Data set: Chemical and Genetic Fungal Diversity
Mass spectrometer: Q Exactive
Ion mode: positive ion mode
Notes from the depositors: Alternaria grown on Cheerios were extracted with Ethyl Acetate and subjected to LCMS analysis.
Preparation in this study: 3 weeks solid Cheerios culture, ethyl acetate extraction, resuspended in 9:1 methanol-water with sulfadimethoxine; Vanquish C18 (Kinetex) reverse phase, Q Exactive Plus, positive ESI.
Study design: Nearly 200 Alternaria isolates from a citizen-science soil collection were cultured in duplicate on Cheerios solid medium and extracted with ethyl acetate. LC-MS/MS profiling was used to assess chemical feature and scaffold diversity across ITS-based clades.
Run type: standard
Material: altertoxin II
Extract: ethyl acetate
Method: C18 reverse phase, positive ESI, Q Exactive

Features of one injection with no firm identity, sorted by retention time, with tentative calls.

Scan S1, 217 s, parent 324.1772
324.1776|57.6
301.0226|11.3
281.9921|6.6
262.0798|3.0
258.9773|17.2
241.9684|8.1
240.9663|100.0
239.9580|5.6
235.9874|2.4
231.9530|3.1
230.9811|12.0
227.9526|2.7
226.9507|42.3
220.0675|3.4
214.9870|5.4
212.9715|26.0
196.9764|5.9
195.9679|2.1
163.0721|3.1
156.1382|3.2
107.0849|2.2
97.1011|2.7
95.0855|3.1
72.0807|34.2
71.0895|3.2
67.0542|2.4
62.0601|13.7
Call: Best ion formula, uncertain: C15H27NNaO5+. Another ion of the same compound would help confirm this. Much of the strong signal is not assigned to this ion.

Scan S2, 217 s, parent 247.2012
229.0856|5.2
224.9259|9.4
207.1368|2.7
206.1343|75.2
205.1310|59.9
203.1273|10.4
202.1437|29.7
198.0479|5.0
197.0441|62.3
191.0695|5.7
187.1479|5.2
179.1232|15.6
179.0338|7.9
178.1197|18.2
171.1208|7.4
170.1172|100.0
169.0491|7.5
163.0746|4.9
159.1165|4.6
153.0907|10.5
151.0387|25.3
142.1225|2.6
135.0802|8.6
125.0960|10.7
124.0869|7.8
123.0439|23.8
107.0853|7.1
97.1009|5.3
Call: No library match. No formula scored well. Neutral losses: C2H7N to 202.1437. By mass alone: 125.0960 C8H13O+, 97.1009 C7H13+.

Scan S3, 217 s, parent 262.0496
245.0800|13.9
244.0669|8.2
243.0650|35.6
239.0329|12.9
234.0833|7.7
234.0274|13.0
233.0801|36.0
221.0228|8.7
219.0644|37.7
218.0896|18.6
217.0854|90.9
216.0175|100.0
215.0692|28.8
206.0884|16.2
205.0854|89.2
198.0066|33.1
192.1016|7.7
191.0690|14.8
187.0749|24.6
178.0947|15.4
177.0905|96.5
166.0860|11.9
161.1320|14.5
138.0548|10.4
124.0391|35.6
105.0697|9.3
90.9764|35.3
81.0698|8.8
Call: Probably not a sample metabolite as such: calcium adduct ion, CaC7H15N4O2Cl+. (p = 0.64)

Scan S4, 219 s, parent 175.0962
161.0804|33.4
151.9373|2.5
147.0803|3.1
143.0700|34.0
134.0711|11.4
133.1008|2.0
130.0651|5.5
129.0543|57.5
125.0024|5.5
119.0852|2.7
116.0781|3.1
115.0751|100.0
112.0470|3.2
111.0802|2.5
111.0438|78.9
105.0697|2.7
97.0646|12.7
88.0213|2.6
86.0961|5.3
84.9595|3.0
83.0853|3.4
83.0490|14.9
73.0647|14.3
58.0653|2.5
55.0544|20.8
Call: [M+H]+ of C8H14O4, probably Dimethyl adipate, COC(=O)CCCCC(=O)OC. Class: Fatty Acyls. (p = 0.76).
Peak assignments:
  55.0544 C4H7+
  73.0647 C4H9O+
  83.0490 C5H7O+ loss of C3H8O3
  97.0646 C6H9O+ loss of C2H6O3
  111.0438 C6H7O2+ loss of C2H8O2
  115.0751 C6H11O2+ loss of C2H4O2
  129.0543 C6H9O3+ loss of C2H6O
  143.0700 C7H11O3+ loss of CH4O
  161.0804 C7H13O4+ loss of CH2
Possible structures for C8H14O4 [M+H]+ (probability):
  76% Dimethyl adipate, COC(=O)CCCCC(=O)OC
  24% something else

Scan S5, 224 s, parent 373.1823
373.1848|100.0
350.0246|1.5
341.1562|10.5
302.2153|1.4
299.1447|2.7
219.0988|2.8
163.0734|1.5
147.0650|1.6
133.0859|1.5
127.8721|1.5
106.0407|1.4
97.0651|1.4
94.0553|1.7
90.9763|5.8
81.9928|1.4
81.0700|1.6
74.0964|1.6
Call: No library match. No formula scored well. Neutral losses: CH4O to 341.1562. By mass alone: 147.0650 C6H11O4+, 133.0859 C6H13O3+, 97.0651 C6H9O+, 81.0700 C6H9+, 74.0964 C4H12N+.

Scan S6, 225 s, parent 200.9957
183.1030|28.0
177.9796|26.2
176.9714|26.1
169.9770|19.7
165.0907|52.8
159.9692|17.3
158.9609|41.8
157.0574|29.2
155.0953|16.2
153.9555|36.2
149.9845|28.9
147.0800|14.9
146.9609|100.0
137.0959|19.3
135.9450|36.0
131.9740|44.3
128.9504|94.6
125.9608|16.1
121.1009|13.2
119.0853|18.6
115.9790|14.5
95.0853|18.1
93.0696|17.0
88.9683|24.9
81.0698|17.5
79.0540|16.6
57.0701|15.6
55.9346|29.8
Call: Probably not a sample metabolite as such: iron adduct ion, FeC5H9N2O3+. (p = 0.96)

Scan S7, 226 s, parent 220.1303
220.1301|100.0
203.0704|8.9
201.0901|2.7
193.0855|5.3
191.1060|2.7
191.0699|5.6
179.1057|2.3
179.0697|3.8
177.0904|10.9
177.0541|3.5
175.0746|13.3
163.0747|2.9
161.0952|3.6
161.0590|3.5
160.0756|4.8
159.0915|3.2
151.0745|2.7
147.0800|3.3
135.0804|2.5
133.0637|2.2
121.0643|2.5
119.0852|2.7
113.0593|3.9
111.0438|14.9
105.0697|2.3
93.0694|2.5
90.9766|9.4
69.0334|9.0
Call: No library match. No formula scored well. By mass alone: 159.0915 C10H11N2+, 113.0593 C6H9O2+, 111.0438 C6H7O2+, 93.0694 C7H9+, 69.0334 C4H5O+. Often a marker: 159.0915 (tryptophan immonium); isomers are possible.

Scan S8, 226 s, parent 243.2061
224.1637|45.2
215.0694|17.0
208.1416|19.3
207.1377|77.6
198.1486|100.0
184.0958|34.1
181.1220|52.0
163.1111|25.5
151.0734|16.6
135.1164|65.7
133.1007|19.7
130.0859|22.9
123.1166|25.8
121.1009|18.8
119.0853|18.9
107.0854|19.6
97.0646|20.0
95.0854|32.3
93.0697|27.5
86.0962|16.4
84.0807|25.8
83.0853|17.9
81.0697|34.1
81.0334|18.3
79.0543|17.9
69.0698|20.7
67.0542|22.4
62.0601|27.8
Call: Best ion formula, uncertain: C13H27N2O2+. Another ion of the same compound would help confirm this. (p = 0.55).
Peak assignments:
  62.0601 C2H8NO+
  67.0542 C5H7+
  69.0698 C5H9+
  79.0543 C6H7+
  81.0334 C5H5O+
  81.0697 C6H9+
  83.0853 C6H11+
  84.0807 C5H10N+
  86.0962 C5H12N+
  93.0697 C7H9+
  95.0854 C7H11+
  97.0646 C6H9O+
  107.0854 C8H11+
  119.0853 C9H11+
  121.1009 C9H13+
  123.1166 C9H15+
  130.0859 C6H12NO2+
  133.1007 C10H13+
  135.1164 C10H15+
  198.1486 C11H20NO2+ loss of C2H7N

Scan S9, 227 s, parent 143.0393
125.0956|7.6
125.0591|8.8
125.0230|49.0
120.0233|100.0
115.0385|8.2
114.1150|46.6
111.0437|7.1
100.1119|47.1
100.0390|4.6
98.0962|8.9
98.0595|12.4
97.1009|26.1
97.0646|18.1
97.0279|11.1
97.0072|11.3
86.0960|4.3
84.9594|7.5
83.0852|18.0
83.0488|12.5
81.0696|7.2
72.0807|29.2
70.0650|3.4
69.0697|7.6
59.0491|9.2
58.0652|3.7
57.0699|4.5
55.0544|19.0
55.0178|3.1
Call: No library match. No formula scored well. By mass alone: 98.0595 C5H8NO+, 97.0646 C6H9O+, 83.0488 C5H7O+, 81.0696 C6H9+, 69.0697 C5H9+.

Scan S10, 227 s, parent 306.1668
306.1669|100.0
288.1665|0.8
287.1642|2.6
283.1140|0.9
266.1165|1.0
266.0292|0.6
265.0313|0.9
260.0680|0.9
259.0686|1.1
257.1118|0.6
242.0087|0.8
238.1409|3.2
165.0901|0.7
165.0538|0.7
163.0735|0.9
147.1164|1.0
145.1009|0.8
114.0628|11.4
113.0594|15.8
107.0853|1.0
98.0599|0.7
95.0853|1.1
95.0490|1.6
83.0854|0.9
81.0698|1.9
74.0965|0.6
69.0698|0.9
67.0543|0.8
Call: Best ion formula, uncertain: C15H25NNaO4+. (p = 0.60).
Peak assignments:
  67.0543 C5H7+
  69.0698 C5H9+
  81.0698 C6H9+
  83.0854 C6H11+
  95.0490 C6H7O+
  95.0853 C7H11+
  98.0599 C5H8NO+
  107.0853 C8H11+
  113.0594 C6H9O2+
  145.1009 C11H13+
  147.1164 C11H15+
  163.0735 C8H12NaO2+
  165.0538 C9H9O3+
  165.0901 C10H13O2+
  238.1409 C11H21NNaO3+ loss of C4H4O
  306.1669 C15H25NNaO4+ (precursor)

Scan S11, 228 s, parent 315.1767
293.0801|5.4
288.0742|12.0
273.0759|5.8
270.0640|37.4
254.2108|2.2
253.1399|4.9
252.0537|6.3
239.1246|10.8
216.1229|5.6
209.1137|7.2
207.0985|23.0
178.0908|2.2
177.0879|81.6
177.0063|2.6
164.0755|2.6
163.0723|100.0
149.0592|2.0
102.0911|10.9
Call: Ion formula C12H23N6O4+; adduct and structure open. Another ion of the same compound would help confirm this.

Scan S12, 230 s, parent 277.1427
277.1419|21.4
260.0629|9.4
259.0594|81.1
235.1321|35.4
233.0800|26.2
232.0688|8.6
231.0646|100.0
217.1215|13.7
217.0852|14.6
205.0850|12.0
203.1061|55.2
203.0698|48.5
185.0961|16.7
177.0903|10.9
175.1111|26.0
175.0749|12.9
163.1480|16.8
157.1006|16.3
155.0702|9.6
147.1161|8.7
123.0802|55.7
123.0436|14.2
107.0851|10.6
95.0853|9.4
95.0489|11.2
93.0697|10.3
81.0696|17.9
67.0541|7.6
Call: Ion formula C16H21O4+; adduct and structure open. (p = 0.99).
Peak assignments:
  67.0541 C5H7+
  81.0696 C6H9+
  93.0697 C7H9+
  95.0489 C6H7O+
  95.0853 C7H11+
  107.0851 C8H11+
  123.0436 C7H7O2+
  123.0802 C8H11O+
  147.1161 C11H15+
  155.0702 C8H11O3+
  157.1006 C12H13+
  163.1480 C12H19+
  175.0749 C11H11O2+
  175.1111 C12H15O+
  177.0903 C11H13O2+
  185.0961 C13H13O+ loss of C3H8O3
  203.0698 C12H11O3+ loss of C4H10O
  203.1061 C13H15O2+ loss of C3H6O2
  205.0850 C12H13O3+ loss of C4H8O
  217.0852 C13H13O3+ loss of C3H8O
  217.1215 C14H17O2+ loss of C2H4O2
  233.0800 C13H13O4+ loss of C3H8
  235.1321 C14H19O3+ loss of C2H2O
  277.1419 C16H21O4+ (precursor)

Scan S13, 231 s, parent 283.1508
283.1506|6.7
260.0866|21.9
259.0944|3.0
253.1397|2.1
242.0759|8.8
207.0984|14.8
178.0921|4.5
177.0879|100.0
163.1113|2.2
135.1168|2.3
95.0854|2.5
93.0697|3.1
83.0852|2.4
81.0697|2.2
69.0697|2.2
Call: Best ion formula, uncertain: C11H19N6O3+. Possibly formed in the source. (p = 0.60).
Peak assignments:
  177.0879 C7H9N6+
  207.0984 C8H11N6O+ loss of C3H8O2
  283.1506 C11H19N6O3+ (precursor)

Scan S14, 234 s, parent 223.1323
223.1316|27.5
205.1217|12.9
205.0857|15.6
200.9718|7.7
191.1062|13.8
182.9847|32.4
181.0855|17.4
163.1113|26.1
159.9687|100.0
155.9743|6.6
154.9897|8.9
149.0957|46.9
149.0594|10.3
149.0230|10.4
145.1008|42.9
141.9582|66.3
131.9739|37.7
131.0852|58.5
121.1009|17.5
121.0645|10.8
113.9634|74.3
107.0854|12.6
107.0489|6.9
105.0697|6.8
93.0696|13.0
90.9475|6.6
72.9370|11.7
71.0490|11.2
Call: Best ion formula, uncertain: C13H19O3+. Much of the strong signal is not assigned to this ion.

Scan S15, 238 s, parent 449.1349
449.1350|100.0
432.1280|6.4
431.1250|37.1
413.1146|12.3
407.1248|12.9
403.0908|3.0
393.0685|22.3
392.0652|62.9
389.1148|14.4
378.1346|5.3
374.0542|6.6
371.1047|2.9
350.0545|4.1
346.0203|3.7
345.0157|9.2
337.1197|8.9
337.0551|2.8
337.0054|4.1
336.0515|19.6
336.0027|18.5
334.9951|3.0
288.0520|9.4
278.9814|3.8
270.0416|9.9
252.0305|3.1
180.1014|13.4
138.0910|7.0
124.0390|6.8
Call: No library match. No formula scored well. Neutral losses: H2O to 431.1250, 2 H2O to 413.1146, C2H2O to 407.1248, C2H4O2 to 389.1148. By mass alone: 138.0910 C8H12NO+, 124.0390 C6H6NO2+.
